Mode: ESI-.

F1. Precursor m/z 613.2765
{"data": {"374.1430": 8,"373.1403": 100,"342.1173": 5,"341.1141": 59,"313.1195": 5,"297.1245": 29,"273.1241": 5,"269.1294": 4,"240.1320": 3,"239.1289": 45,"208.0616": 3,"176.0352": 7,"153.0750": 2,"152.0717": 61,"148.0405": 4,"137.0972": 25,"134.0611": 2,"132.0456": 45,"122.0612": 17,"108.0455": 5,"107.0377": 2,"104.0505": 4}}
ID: Small ions: 152.0717 C8H10NO2-, 137.0972 C9H13O-, 132.0456 C8H6NO-, 122.0612 C7H8NO-, 108.0455 C6H6NO-. CE 27.5.

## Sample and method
Source given for the study: Sedum alfredii
MS platform: Q Exactive
Title: Reference metabolome of Sedum alfredii, several tissues, redundant spectra removed
